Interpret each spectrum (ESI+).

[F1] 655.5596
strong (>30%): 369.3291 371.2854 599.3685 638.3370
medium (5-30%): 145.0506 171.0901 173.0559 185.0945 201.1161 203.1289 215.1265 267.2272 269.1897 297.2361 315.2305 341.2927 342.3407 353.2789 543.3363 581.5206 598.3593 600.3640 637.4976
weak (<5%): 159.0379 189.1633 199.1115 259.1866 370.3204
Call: Ion formula C43H75O4+; adduct and structure open. A better scan would help confirm this. Much of the strong signal is not assigned to this ion. tR 29.1 min.

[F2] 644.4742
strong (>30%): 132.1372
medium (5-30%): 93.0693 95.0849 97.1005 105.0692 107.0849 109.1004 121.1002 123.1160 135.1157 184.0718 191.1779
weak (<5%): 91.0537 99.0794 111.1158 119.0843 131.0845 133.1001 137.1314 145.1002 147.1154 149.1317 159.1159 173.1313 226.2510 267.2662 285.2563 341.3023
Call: Low-mass fragments fit 135.1157 C10H15+, 132.1372 C7H18NO+, 123.1160 C9H15+, 121.1002 C9H13+, 109.1004 C8H13+, 107.0849 C8H11+, 105.0692 C8H9+, 97.1005 C7H13+, 95.0849 C7H11+, 93.0693 C7H9+. Tentative formulas, best first: C39H67NO4P+ (100% of fragment height). tR 29.4 min.

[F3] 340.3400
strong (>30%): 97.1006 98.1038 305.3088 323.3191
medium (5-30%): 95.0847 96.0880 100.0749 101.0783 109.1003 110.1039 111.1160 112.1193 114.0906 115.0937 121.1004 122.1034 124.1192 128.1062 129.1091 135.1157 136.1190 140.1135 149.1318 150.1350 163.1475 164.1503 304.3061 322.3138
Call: Low-mass fragments fit 135.1157 C10H15+, 128.1062 C7H14NO+, 121.1004 C9H13+, 114.0906 C6H12NO+, 111.1160 C8H15+, 109.1003 C8H13+, 97.1006 C7H13+, 95.0847 C7H11+. tR 29.4 min.

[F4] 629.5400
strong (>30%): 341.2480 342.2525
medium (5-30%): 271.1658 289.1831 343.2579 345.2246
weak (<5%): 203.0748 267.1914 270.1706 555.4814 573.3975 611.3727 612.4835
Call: Ion formula probably C41H71O4+. What was isolated is the M+2 isotope of that ion. tR 29.5 min.

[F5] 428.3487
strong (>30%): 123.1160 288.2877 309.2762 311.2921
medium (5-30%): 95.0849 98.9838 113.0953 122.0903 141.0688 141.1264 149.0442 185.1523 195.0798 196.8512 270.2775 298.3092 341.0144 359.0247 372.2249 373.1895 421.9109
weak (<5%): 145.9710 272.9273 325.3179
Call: Ion formula probably C28H46NO2+. A better scan would help confirm this. Confidence 0.79. tR 30.0 min.
Annotated peaks: 311.2921 = C20H39O2+ | 309.2762 = C20H37O2+ | 298.3092 = C19H40NO+ | 288.2877 = C17H38NO2+ | 270.2775 = C17H36NO+ | 195.0798 = C14H11O+ | 185.1523 = C11H21O2+ | 141.1264 = C9H17O+ | 141.0688 = C11H9+ | 123.1160 = C9H15+ | 113.0953 = C7H13O+ | 95.0849 = C7H11+

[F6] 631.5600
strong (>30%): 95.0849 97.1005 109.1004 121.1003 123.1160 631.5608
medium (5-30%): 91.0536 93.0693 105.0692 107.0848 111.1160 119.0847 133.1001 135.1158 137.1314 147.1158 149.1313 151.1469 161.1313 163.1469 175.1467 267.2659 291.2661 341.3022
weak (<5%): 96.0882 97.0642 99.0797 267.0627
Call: Likely formula C41H76O5 ([M+H-H2O]+, ion C41H75O4+). Class: Glycerolipids. Confidence 0.89. tR 30.4 min.
Annotated peaks: 631.5608 = C41H75O4+ precursor | 341.3022 = C21H41O3+ | 291.2661 = C20H35O+ | 267.2659 = C18H35O+ | 175.1467 = C13H19+ | 163.1469 = C12H19+ | 161.1313 = C12H17+ | 151.1469 = C11H19+ | 149.1313 = C11H17+ | 147.1158 = C11H15+ | 137.1314 = C10H17+ | 135.1158 = C10H15+ | 133.1001 = C10H13+ | 123.1160 = C9H15+ | 121.1003 = C9H13+ | 119.0847 = C9H11+ | 111.1160 = C8H15+ | 109.1004 = C8H13+ | 107.0848 = C8H11+ | 105.0692 = C8H9+ | 99.0797 = C6H11O+ | 97.1005 = C7H13+ | 97.0642 = C6H9O+ | 95.0849 = C7H11+ | 93.0693 = C7H9+ | 91.0536 = C7H7+

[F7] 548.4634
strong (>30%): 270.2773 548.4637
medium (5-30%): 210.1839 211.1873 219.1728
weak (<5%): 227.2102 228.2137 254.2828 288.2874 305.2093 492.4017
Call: Ion formula probably C34H62NO4+. A better scan would help confirm this. Confidence 0.73. tR 30.5 min.
Annotated peaks: 548.4637 = C34H62NO4+ precursor | 305.2093 = C19H29O3+ | 270.2773 = C17H36NO+ | 219.1728 = C15H23O+ | 210.1839 = C13H24NO+

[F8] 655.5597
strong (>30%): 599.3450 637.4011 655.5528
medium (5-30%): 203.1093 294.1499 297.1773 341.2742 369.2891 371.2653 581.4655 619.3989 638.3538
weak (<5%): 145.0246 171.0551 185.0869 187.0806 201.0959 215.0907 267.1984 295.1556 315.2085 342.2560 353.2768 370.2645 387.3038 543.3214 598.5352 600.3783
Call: Ion formula C43H75O4+; adduct and structure open. A better scan would help confirm this. Much of the strong signal is not assigned to this ion. tR 30.6 min.

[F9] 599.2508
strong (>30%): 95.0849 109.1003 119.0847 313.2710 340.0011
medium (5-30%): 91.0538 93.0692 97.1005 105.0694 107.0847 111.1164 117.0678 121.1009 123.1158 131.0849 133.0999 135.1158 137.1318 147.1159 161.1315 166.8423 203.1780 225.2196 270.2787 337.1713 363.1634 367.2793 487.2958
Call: Low-mass fragments fit 161.1315 C12H17+, 147.1159 C11H15+, 137.1318 C10H17+, 135.1158 C10H15+, 133.0999 C10H13+, 131.0849 C10H11+, 123.1158 C9H15+, 121.1009 C9H13+, 119.0847 C9H11+, 111.1164 C8H15+, 109.1003 C8H13+, 107.0847 C8H11+, 105.0694 C8H9+, 97.1005 C7H13+, 95.0849 C7H11+, 93.0692 C7H9+, 91.0538 C7H7+. Often a marker: 91.0538 (benzyl or tropylium); isomers are possible. tR 30.7 min.

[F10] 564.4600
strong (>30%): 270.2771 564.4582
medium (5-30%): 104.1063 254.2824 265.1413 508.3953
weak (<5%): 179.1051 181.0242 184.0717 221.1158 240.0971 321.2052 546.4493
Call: Tentative formulas, best first: C34H62NO5+ (97% of fragment height). Top candidate: [M+H]+ of C34H61NO5. Under C34H62NO5+: peaks explained: 546.4493 C34H60NO4+, 508.3953 C30H54NO5+, 270.2771 C17H36NO+, 265.1413 C15H21O4+, 254.2824 C17H36N+, 221.1158 C13H17O3+, 179.1051 C11H15O2+, 104.1063 C5H14NO+. tR 30.7 min.

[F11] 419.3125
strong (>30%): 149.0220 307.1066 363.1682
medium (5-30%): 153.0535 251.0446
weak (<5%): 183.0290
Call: Likely formula C26H42O4 ([M+H]+, ion C26H43O4+). Much of the strong signal is not assigned to this ion. tR 30.8 min.

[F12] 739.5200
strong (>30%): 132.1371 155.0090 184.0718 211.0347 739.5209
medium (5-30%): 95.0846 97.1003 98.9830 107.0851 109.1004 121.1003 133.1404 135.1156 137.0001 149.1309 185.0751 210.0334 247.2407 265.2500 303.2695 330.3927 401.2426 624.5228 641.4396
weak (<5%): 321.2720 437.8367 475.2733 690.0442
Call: Low-mass fragments fit 149.1309 C11H17+, 135.1156 C10H15+, 132.1371 C7H18NO+, 121.1003 C9H13+, 109.1004 C8H13+, 107.0851 C8H11+, 97.1003 C7H13+, 95.0846 C7H11+. tR 30.9 min.

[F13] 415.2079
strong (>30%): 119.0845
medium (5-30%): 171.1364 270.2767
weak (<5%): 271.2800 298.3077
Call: Ion formula probably C24H31O6+. Confidence 0.71. tR 31.0 min.
Annotated peaks: 171.1364 = C10H19O2+ | 119.0845 = C9H11+
Candidates for C24H30O6 [M+H]+, with the chance of each: Dimethyldibenzylidene sorbitol, Cc1ccc(C2OC3COC(c4ccc(C)c(C)c4)OC3C(C(O)CO)O2)cc1C 17% | CCc1ccc(C2OC3COC(c4ccc(CC)cc4)OC3C(C(O)CO)O2)cc1 9% | other 74%

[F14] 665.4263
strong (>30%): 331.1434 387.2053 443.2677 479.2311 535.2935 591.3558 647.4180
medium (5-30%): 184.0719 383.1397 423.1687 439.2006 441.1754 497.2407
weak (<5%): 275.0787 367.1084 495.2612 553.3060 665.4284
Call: Mass differences fit H2O to 647.4180. Tentative formulas, best first: C41H62O5P+ (92% of fragment height); C43H57N2O4+ (90% of fragment height). tR 31.2 min.

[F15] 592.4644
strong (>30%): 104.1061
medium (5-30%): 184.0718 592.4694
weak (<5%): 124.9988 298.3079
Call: Likely formula C32H66NO6P ([M+H]+, ion C32H67NO6P+). Class: Glycerophospholipids. Confidence 0.98. tR 31.3 min.
Annotated peaks: 592.4694 = C32H67NO6P+ precursor | 298.3079 = C19H40NO+ | 184.0718 = C5H15NO4P+ | 104.1061 = C5H14NO+

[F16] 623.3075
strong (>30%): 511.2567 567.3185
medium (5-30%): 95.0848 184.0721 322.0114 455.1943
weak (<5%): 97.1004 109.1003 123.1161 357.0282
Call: Low-mass fragments fit 95.0848 C7H11+. Tentative formulas, best first: C26H47N4O13+ (96% of fragment height). tR 31.4 min.

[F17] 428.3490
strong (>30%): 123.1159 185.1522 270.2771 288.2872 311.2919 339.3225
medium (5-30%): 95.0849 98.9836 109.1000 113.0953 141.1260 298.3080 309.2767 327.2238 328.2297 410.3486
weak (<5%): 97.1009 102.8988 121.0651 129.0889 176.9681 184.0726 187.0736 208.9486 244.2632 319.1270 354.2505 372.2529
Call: Tentative formulas, best first: C28H46NO2+ (79% of fragment height). Top candidate: [M+H]+ of C28H45NO2. Under C28H46NO2+: fragment formulas: 339.3225 C22H43O2+, 311.2919 C20H39O2+, 309.2767 C20H37O2+, 298.3080 C19H40NO+, 288.2872 C17H38NO2+, 270.2771 C17H36NO+, 187.0736 C12H11O2+, 185.1522 C11H21O2+, 141.1260 C9H17O+, 123.1159 C9H15+, 113.0953 C7H13O+, 109.1000 C8H13+, 95.0849 C7H11+. tR 31.5 min.

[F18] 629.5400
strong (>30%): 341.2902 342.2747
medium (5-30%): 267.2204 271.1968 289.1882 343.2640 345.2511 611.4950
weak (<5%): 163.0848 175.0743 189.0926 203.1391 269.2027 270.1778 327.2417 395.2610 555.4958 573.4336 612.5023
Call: Tentative formulas, best first: C36H73N2O6+ (60% of fragment height). tR 31.6 min.

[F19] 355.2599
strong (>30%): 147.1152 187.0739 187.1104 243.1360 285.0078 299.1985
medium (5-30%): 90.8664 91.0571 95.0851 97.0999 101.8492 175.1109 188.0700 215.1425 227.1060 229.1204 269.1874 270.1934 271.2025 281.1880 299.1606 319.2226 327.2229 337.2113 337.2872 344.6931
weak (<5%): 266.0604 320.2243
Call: Ion formula probably C24H35O2+. A better scan would help confirm this. Confidence 0.74. tR 31.7 min.
Annotated peaks: 299.1985 = C20H27O2+ | 281.1880 = C20H25O+ | 271.2025 = C19H27O+ | 269.1874 = C19H25O+ | 243.1360 = C16H19O2+ | 229.1204 = C15H17O2+ | 227.1060 = C15H15O2+ | 215.1425 = C15H19O+ | 187.1104 = C13H15O+ | 187.0739 = C12H11O2+ | 175.1109 = C12H15O+ | 147.1152 = C11H15+ | 97.0999 = C7H13+ | 95.0851 = C7H11+

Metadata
Sample origin: Homo sapiens
Acquired on: LTQ Orbitrap Velos
Preparation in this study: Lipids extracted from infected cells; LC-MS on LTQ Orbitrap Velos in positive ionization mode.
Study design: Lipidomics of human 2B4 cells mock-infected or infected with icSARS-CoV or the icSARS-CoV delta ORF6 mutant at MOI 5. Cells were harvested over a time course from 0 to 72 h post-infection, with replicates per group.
Time: 12 h post-infection
Material: cells
Strain: 2B4
Dose: MOI 5
Method: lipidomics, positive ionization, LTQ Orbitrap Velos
Treatment: icSARS-CoV delta ORF6 mutant infection
Title: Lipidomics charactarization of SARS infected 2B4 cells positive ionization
